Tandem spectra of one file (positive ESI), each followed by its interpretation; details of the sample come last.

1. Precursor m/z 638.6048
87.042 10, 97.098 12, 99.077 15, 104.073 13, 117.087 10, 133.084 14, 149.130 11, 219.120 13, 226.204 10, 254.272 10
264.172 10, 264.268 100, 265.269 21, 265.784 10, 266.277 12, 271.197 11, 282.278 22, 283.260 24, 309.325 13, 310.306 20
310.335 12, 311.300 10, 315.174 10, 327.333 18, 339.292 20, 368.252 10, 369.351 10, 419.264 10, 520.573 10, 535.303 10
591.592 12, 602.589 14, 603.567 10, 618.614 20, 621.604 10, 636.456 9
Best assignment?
Best ion formula, uncertain: C40H80NO4+. Much of the strong signal is not assigned to this ion. RT = 598 s

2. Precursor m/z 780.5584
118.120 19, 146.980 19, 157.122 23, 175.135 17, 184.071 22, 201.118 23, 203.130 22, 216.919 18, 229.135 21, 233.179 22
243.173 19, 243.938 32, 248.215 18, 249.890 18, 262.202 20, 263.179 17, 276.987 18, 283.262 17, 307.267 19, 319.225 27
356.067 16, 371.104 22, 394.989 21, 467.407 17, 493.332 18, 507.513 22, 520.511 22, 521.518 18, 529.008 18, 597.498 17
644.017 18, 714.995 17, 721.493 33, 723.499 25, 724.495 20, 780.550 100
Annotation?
Tentatively the lipid PC 34:2 (C42H80NO8P, [M+Na]+). A better scan would help confirm this. Confidence 0.54. RT = 760 s.
Annotated peaks: 146.980 C2H5NaO4P+; 157.122 C9H17O2+; 262.202 C13H28NO4+; 263.179 C20H23+; 283.262 C18H35O2+; 507.513 C34H67O2+; 780.550 precursor

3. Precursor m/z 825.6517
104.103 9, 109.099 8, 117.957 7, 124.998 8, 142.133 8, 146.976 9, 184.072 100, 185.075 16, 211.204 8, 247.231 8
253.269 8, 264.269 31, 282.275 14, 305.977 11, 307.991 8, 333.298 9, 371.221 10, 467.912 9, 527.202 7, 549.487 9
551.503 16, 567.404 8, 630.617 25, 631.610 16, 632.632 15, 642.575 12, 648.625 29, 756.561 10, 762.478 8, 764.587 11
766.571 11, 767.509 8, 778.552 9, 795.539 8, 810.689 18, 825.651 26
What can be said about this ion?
Best ion formula, uncertain: C47H90N2O7P+. A better scan would help confirm this. Confidence 0.69. RT = 523 s.
Annotated peaks: 124.998 C4HN2O3+; 211.204 C14H27O+; 264.269 C18H34N+; 333.298 C19H41O4+; 630.617 C42H80NO2+ (C5H10NO5P lost); 632.632 C42H82NO2+ (C5H8NO5P lost); 648.625 C42H82NO3+ (C5H8NO4P lost); 764.587 C45H83NO6P+ (C2H7NO lost); 766.571 C44H81NO7P+ (C3H9N lost); 825.651 precursor

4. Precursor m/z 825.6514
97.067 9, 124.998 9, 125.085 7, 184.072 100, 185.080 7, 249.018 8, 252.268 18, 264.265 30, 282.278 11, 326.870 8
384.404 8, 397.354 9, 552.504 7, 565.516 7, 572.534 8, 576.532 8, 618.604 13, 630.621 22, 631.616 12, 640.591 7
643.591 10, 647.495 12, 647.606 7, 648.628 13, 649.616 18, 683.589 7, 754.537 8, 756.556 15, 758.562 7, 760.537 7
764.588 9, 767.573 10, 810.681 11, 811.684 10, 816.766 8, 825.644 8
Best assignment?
Best ion formula, uncertain: C47H90N2O7P+. A better scan would help confirm this. Confidence 0.77. RT = 583 s.
Annotated peaks: 185.080 C9H13O4+; 252.268 C17H34N+; 282.278 C18H36NO+; 576.532 C37H70NO3+; 648.628 C42H82NO3+ (C5H8NO4P lost); 764.588 C45H83NO6P+ (C2H7NO lost); 767.573 C43H80N2O7P+ (C4H10 lost); 825.644 precursor

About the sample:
Organism listed for the study: Homo sapiens
Mass spectrometer: maXis
Preparation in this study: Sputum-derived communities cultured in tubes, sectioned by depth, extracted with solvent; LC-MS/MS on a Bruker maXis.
Sample metadata: material: sputum culture section
Dataset: 3D WinCF Tubes
